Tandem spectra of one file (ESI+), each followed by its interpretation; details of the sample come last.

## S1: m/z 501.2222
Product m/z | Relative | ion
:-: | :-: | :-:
85.029 | 33 | 
123.044 | 75 | C7H7O2+
124.076 | 28 | 
139.039 | 233 | C7H7O3+
147.044 | 57 | C9H7O2+
151.039 | 49 | C8H7O3+
165.054 | 301 | C9H9O3+
208.095 | 31 | 
219.029 | 27 | 
243.065 | 39 | 
247.061 | 24 | 
262.123 | 28 | 
269.064 | 32 | 
271.059 | 60 | C15H11O5+
276.124 | 26 | 
289.070 | 101 | C15H13O6+
290.116 | 48 | C19H16NO2+
303.086 | 95 | C16H15O6+
310.128 | 98 | C15H20NO6+
321.096 | 35 | 
322.146 | 36 | 
328.139 | 164 | C15H22NO7+
335.308 | 33 | 
335.342 | 30 | 
339.106 | 39 | 
339.170 | 45 | C20H23N2O3+
351.169 | 27 | 
363.171 | 25 | 
381.183 | 26 | 
417.180 | 28 | 
423.191 | 37 | 
441.203 | 69 | C24H29N2O6+ loss of C2H4O2
465.202 | 117 | C26H29N2O6+ loss of 2 H2O
469.196 | 58 | C25H29N2O7+ loss of CH4O
483.212 | 999 | C26H31N2O7+ loss of H2O
501.222 | 659 | precursor
What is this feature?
C26H33N2O8+; most likely C26H32N2O8 as [M+H]+. No structure assigned. (p = 0.81). Eluted at 3.7 min.

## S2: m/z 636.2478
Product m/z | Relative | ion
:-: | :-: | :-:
85.029 | 67 | C4H5O2+
87.044 | 63 | C4H7O2+
98.060 | 50 | C5H8NO+
104.071 | 140 | C4H10NO2+
107.049 | 97 | C7H7O+
116.070 | 53 | C5H10NO2+
127.038 | 49 | C6H7O3+
139.038 | 103 | C7H7O3+
146.081 | 77 | C6H12NO3+
151.039 | 70 | C8H7O3+
165.054 | 347 | C9H9O3+
167.070 | 43 | C9H11O3+
170.081 | 129 | C8H12NO3+
177.054 | 128 | C10H9O3+
182.081 | 108 | C9H12NO3+
192.101 | 80 | C11H14NO2+
194.080 | 86 | C10H12NO3+
209.080 | 93 | C11H13O4+
210.075 | 58 | 
212.091 | 115 | C10H14NO4+
230.102 | 357 | C10H16NO5+
232.118 | 69 | C10H18NO5+
248.112 | 318 | C10H18NO6+
262.106 | 44 | 
280.117 | 47 | C14H18NO5+
292.137 | 53 | 
294.133 | 121 | C15H20NO5+
312.143 | 513 | C15H22NO6+
372.127 | 47 | C16H22NO9+
404.153 | 64 | 
438.172 | 41 | 
442.170 | 161 | C20H28NO10+
456.185 | 66 | C21H30NO10+
474.196 | 999 | C21H32NO11+
618.236 | 61 | C27H40NO15+ loss of H2O
636.248 | 576 | precursor
What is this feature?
C27H42NO16+; most likely C27H41NO16 as [M+H]+. No structure assigned. (p = 0.77). Eluted at 3.7 min.

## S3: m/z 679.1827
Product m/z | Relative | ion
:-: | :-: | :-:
54.034 | 44 | 
73.883 | 51 | 
81.936 | 50 | 
355.078 | 231 | C17H16NaO7+
475.895 | 62 | 
517.132 | 999 | C23H26NaO12+
676.269 | 67 | 
679.181 | 979 | precursor
What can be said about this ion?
Ion formula probably C29H36NaO17+. (p = 0.78). Eluted at 3.6 min.
Candidates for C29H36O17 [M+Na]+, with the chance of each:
COc1cc(C2Oc3cc(O)cc(OC4OC(CO)C(O)C(O)C4O)c3C=C2OC2OC(CO)C(O)C(O)C2O)cc(OC)c1O, p=12%
COc1cc(C2=C(OC3OC(CO)C(O)C(O)C3O)C=C3C(OC4OC(CO)C(O)C(O)C4O)=CC(O)=CC3O2)cc(OC)c1O, p=4%
COc1cc(C2=C(OC3OC(CO)C(O)C(O)C3O)C=C3C(=CC(O)C=C3OC3OC(CO)C(O)C(O)C3O)O2)cc(OC)c1O, p=3%
not listed, p=81%

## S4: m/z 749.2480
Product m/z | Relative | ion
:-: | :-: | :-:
79.055 | 18 | 
81.034 | 11 | 
85.029 | 17 | 
95.049 | 32 | 
107.049 | 856 | C7H7O+
109.029 | 17 | 
109.065 | 23 | 
121.064 | 18 | 
123.044 | 29 | 
125.023 | 85 | C6H5O3+
125.060 | 12 | 
131.049 | 12 | 
133.028 | 66 | C8H5O2+
145.049 | 26 | 
149.059 | 86 | C9H9O2+
151.039 | 879 | C8H7O3+
153.054 | 64 | C8H9O3+
167.070 | 14 | 
177.054 | 269 | C10H9O3+
195.065 | 677 | C10H11O4+
213.075 | 999 | C10H13O5+
587.076 | 19 | 
669.303 | 11 | 
Which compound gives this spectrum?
Ion formula probably C32H45O20+. (p = 0.81). Eluted at 3.6 min.
Candidates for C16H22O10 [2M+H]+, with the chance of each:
Secologanate, C=CC1C(OC2OC(CO)C(O)C(O)C2O)OC=C(C(=O)O)C1CC=O, p=14%
Secologanic acid, C=CC1C(OC2OC(CO)C(O)C(O)C2O)OC=C2C(=O)OC(O)CC21, p=10%
not listed, p=76%

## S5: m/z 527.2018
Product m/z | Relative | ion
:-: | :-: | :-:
87.005 | 21 | 
145.877 | 23 | 
269.124 | 26 | C10H21O8+
313.001 | 30 | 
334.091 | 28 | C16H16NO7+
345.107 | 144 | C17H17N2O6+
363.117 | 51 | C17H19N2O7+
495.176 | 367 | C26H27N2O8+ loss of CH4O
509.194 | 51 | C27H29N2O8+ loss of H2O
527.202 | 999 | precursor
Which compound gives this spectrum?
Ion formula probably C27H31N2O9+. Another ion of the same compound would help confirm this. (p = 0.53). Eluted at 3.5 min.

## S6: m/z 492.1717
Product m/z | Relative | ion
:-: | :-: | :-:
61.912 | 13 | 
68.070 | 13 | 
85.029 | 69 | C4H5O2+
95.005 | 18 | 
97.028 | 16 | 
118.086 | 35 | 
125.023 | 193 | C6H5O3+
127.039 | 23 | 
136.062 | 199 | 
145.050 | 26 | 
151.039 | 181 | C8H7O3+
162.077 | 256 | 
177.055 | 28 | 
200.092 | 15 | 
224.093 | 999 | C11H14NO4+
242.067 | 560 | C10H12NO6+
242.104 | 35 | 
243.075 | 22 | 
244.083 | 28 | 
260.077 | 78 | C10H14NO7+
268.082 | 50 | C12H14NO6+
286.129 | 61 | C13H20NO6+
294.098 | 294 | C14H16NO6+
312.108 | 762 | C14H18NO7+
330.119 | 429 | C14H20NO8+
330.155 | 25 | 
474.165 | 23 | 
492.171 | 481 | precursor
Which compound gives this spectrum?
Ion formula probably C20H30NO13+. This scan alone may not settle the call. (p = 0.84). Eluted at 3.6 min.

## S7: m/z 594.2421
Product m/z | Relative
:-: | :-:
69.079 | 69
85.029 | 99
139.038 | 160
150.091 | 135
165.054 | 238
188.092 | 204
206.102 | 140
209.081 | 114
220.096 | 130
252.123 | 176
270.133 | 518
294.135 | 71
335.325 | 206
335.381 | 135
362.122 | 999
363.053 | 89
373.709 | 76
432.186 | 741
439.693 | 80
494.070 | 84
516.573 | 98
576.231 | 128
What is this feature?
Ion formula probably C29H38NO12+. The selected precursor is its M+2 isotope peak. (p = 0.66). Eluted at 3.5 min.

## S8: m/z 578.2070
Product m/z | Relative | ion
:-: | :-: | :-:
66.964 | 26 | 
85.029 | 99 | C4H5O2+
97.029 | 46 | C5H5O2+
106.065 | 132 | C7H8N+
122.059 | 25 | 
124.039 | 90 | C6H6NO2+
127.039 | 56 | C6H7O3+
137.095 | 24 | 
140.070 | 29 | 
145.049 | 50 | C6H9O4+
163.039 | 77 | C9H7O3+
176.071 | 32 | 
194.081 | 26 | 
208.097 | 133 | C11H14NO3+
218.064 | 40 | 
226.107 | 74 | C11H16NO4+
268.081 | 69 | C12H14NO6+
278.065 | 85 | C13H12NO6+
278.100 | 109 | 
294.096 | 32 | 
296.077 | 38 | 
296.112 | 133 | C14H18NO6+
306.098 | 50 | C15H16NO6+
314.086 | 71 | C13H16NO8+
320.115 | 28 | 
328.102 | 235 | C14H18NO8+
338.123 | 254 | C16H20NO7+
346.111 | 33 | 
348.108 | 264 | 
366.117 | 318 | C17H20NO8+
380.133 | 132 | C18H22NO8+
384.127 | 157 | C17H22NO9+
398.144 | 817 | C18H24NO9+
416.154 | 999 | C18H26NO10+
560.196 | 51 | C24H34NO14+ loss of H2O
578.206 | 414 | precursor
Identity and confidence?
Ion formula probably C24H36NO15+. (p = 0.51). Eluted at 3.5 min.

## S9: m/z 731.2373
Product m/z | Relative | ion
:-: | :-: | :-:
85.029 | 11 | 
95.049 | 99 | C6H7O+
97.029 | 11 | 
107.049 | 213 | C7H7O+
109.028 | 44 | C6H5O2+
109.065 | 10 | 
121.065 | 19 | 
123.044 | 67 | C7H7O2+
125.023 | 246 | C6H5O3+
127.039 | 27 | 
135.044 | 14 | 
145.049 | 13 | 
149.059 | 106 | C9H9O2+
151.039 | 872 | C8H7O3+
153.054 | 79 | C8H9O3+
159.044 | 15 | 
167.070 | 14 | 
177.054 | 386 | C10H9O3+
195.065 | 999 | C10H11O4+
213.075 | 132 | C10H13O5+
295.081 | 27 | 
303.087 | 10 | 
321.096 | 33 | 
339.107 | 92 | C16H19O8+
357.117 | 104 | C16H21O9+
489.138 | 18 | 
Best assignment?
Ion formula probably C32H43O19+. (p = 0.87). Eluted at 3.6 min.

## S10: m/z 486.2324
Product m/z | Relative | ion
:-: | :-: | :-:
69.034 | 34 | 
72.045 | 164 | C3H6NO+
74.061 | 33 | 
85.029 | 122 | C4H5O2+
97.029 | 40 | 
123.044 | 34 | 
127.039 | 49 | C6H7O3+
132.102 | 41 | C6H14NO2+
133.065 | 28 | 
135.080 | 35 | 
142.122 | 115 | C8H16NO+
145.049 | 41 | C6H9O4+
151.038 | 56 | C8H7O3+
157.101 | 30 | 
163.039 | 109 | C9H7O3+
165.054 | 466 | C9H9O3+
165.091 | 51 | C10H13O2+
167.070 | 47 | C9H11O3+
175.111 | 35 | 
183.065 | 38 | 
185.096 | 26 | 
194.080 | 25 | 
196.096 | 27 | 
203.107 | 49 | C13H15O2+
222.112 | 109 | C12H16NO3+
222.148 | 65 | C13H20NO2+
231.100 | 60 | C14H15O3+
245.117 | 41 | C15H17O3+
254.138 | 77 | C13H20NO4+
264.160 | 30 | 
274.144 | 46 | C16H20NO3+
292.154 | 316 | C16H22NO4+
304.174 | 41 | C14H26NO6+
306.169 | 114 | C17H24NO4+
324.180 | 999 | C17H26NO5+
486.233 | 549 | precursor
What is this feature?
C23H36NO10+; most likely C23H35NO10 as [M+H]+. No structure assigned. (p = 0.86). Eluted at 3.7 min.

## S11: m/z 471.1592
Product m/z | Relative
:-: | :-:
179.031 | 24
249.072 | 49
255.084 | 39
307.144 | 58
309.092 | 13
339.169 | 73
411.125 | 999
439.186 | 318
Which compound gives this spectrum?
Candidate ion formulas, none certain: C24H27N2O6S+ (94% of fragment height). Eluted at 3.5 min.

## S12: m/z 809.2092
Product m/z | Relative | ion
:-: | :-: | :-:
185.042 | 21 | 
230.102 | 20 | 
244.944 | 19 | 
331.099 | 752 | C12H20NaO9+
338.039 | 20 | 
339.046 | 47 | C16H12NaO7+
433.916 | 17 | 
501.099 | 65 | C22H22NaO12+
647.157 | 799 | C28H32NaO16+
742.356 | 19 | 
809.209 | 999 | precursor
What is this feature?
Tentatively COc1ccc(-c2oc3cc(OC4OC(CO)C(O)C(O)C4O)cc(O)c3c(=O)c2OC2OC(COC3OC(C)C(O)C(O)C3O)C(O)C(O)C2O)cc1O or a related isomer (C34H42O21, [M+Na]+). Likely class: Flavonoids. (p = 0.52). Eluted at 3.7 min.
Candidates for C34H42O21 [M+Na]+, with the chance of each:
COc1ccc(-c2oc3cc(OC4OC(CO)C(O)C(O)C4O)cc(O)c3c(=O)c2OC2OC(COC3OC(C)C(O)C(O)C3O)C(O)C(O)C2O)cc1O, p=25%
COc1cc(-c2oc3cc(OC4OC(CO)C(O)C(O)C4O)cc(O)c3c(=O)c2OC2OC(COC3OC(C)C(O)C(O)C3O)C(O)C(O)C2O)ccc1O, p=15%
COc1cc(-c2oc3cc(OC4OC(COC5OC(C)C(O)C(O)C5O)C(O)C(O)C4O)cc(O)c3c(=O)c2OC2OC(CO)C(O)C(O)C2O)ccc1O, p=11%
not listed, p=49%

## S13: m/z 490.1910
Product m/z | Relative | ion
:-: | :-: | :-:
69.034 | 31 | 
85.029 | 119 | C4H5O2+
102.055 | 101 | C4H8NO2+
107.049 | 38 | 
120.066 | 68 | C4H10NO3+
127.039 | 47 | C6H7O3+
145.049 | 44 | C6H9O4+
146.081 | 152 | C6H12NO3+
151.039 | 41 | C8H7O3+
164.071 | 44 | C9H10NO2+
165.054 | 476 | C9H9O3+
177.055 | 66 | C10H9O3+
183.065 | 36 | 
208.060 | 46 | C10H10NO4+
208.097 | 830 | C11H14NO3+
209.081 | 99 | C11H13O4+
210.076 | 39 | 
226.071 | 381 | C10H12NO5+
226.105 | 95 | 
228.086 | 110 | C10H14NO5+
234.076 | 56 | C12H12NO4+
240.087 | 69 | C11H14NO5+
242.102 | 300 | C11H16NO5+
250.107 | 58 | C13H16NO4+
258.097 | 52 | C11H16NO6+
260.092 | 30 | 
266.102 | 69 | C13H16NO5+
268.118 | 39 | 
278.102 | 274 | C14H16NO5+
282.133 | 39 | 
284.112 | 61 | C13H18NO6+
292.118 | 54 | C15H18NO5+
296.113 | 279 | C14H18NO6+
310.128 | 635 | C15H20NO6+
328.138 | 999 | C15H22NO7+
490.190 | 188 | precursor
Best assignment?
C21H32NO12+; most likely C21H31NO12 as [M+H]+. No structure assigned. (p = 0.79). Eluted at 3.7 min.

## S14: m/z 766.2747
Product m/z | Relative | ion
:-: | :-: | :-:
107.049 | 321 | C7H7O+
125.023 | 26 | 
133.028 | 15 | 
149.059 | 24 | 
151.039 | 341 | C8H7O3+
153.054 | 11 | 
177.054 | 89 | C10H9O3+
195.065 | 321 | C10H11O4+
213.075 | 999 | C10H13O5+
375.128 | 42 | C16H23O10+
Annotation?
Ion formula probably C32H48NO20+. (p = 0.53). Eluted at 3.6 min.

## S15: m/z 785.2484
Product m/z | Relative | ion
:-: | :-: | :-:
95.989 | 25 | 
100.025 | 23 | 
172.986 | 22 | 
209.228 | 28 | 
258.789 | 23 | 
315.086 | 999 | C17H15O6+
395.078 | 33 | 
395.130 | 688 | 
411.817 | 30 | 
413.104 | 63 | 
477.137 | 111 | C23H25O11+
623.194 | 95 | C29H35O15+
785.244 | 26 | precursor
Identity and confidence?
Ion formula probably C35H45O20+. (p = 0.51). Eluted at 3.5 min.
Candidates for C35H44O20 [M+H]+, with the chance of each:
Evolvoside E, COc1cc(OC)c2c(=O)c(O)c(-c3ccc(OC4OC(COC5OC(C)C(O)C(O)C5OC5OC(CO)C(O)C(O)C5O)C(O)C(O)C4O)cc3)oc2c1, p=24%
not listed, p=76%

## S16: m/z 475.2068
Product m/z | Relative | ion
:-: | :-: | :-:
162.091 | 125 | C10H12NO+
222.112 | 25 | 
311.174 | 28 | 
339.171 | 31 | 
371.196 | 227 | C21H27N2O4+
413.208 | 14 | 
431.217 | 999 | C23H31N2O6+ loss of CO2
440.134 | 10 | 
457.197 | 86 | C24H29N2O7+ loss of H2O
475.207 | 55 | precursor
Annotation?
Ion formula probably C24H31N2O8+. This scan alone may not settle the call. (p = 0.77). Eluted at 3.7 min.

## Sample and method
Organism or sample type: Catharanthus roseus
Instrument: Orbitrap Fusion
Material: flower
Setting: botanical garden, adult live plants
Title: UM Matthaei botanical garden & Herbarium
